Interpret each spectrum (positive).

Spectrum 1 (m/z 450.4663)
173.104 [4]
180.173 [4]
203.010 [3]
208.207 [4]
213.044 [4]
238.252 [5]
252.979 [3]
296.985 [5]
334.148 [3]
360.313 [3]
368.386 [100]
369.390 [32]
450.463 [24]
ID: Likely formula C30H59NO ([M+H]+, ion C30H60NO+). Class: Fatty Acyls. A better scan would help confirm this. It comes off at 10.6 min.

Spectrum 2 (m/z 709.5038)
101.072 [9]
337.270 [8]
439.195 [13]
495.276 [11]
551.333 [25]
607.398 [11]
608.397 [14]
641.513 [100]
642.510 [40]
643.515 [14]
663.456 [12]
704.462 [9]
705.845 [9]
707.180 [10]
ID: Best ion formula, uncertain: C37H74O10P+. It comes off at 10.7 min.

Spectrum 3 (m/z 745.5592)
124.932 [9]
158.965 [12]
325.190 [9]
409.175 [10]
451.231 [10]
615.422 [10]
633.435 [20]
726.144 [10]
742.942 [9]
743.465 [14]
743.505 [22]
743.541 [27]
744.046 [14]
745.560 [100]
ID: Best ion formula, uncertain: C45H77O8+. A better scan would help confirm this. It comes off at 11.3 min.

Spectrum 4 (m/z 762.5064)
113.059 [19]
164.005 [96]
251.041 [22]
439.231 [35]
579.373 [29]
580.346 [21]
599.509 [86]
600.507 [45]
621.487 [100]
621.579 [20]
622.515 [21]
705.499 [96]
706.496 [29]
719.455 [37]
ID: Best ion formula, uncertain: C41H74NNaO8P+. A better scan would help confirm this. It comes off at 12.1 min.

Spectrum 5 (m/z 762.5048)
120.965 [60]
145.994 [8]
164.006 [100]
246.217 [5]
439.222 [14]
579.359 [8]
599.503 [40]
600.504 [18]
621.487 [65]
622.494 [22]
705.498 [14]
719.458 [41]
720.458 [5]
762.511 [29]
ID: Fragments: 720.458 C38H68NNaO8P+, 719.458 C39H69NaO8P+, 246.217 C15H29NNa+. Composition C41H74NNaO8P+; not identified further. It comes off at 12.2 min.

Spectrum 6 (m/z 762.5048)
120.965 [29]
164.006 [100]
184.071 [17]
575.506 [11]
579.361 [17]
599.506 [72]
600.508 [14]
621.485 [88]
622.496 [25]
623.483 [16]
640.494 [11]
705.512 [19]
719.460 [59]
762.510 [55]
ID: Assigned ions: 719.460 C39H69NaO8P+, 599.506 C39H67O4+. Composition C41H74NNaO8P+; not identified further. Class: Glycerophospholipids. It comes off at 12.2 min.

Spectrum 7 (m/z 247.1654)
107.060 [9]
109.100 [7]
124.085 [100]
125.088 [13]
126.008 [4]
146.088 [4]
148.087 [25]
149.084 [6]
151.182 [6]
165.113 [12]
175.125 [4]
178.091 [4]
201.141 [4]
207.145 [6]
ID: Composition C12H19N6+; not identified further. A better scan would help confirm this. Much of the strong signal is not assigned to this ion. It comes off at 12.3 min.

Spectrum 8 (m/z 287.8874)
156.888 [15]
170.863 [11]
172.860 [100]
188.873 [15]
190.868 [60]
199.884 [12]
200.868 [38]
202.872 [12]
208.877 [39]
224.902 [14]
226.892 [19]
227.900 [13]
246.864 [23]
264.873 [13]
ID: Best ion formula, uncertain: C5H4BrN3NaOS2+. A better scan would help confirm this. Much of the strong signal is not assigned to this ion. It comes off at 12.5 min.

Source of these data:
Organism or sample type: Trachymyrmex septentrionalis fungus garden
Acquired on: maXis
This injection: extract: DCM:MeOH 2:1; method: C18 UHPLC, maXis Q-TOF ESI; material: fungus garden
Study: 20180213 NSF FGA metadata MassIVE
Tags: Fungus-growing Ants, Trachymyrmex septentrionalis
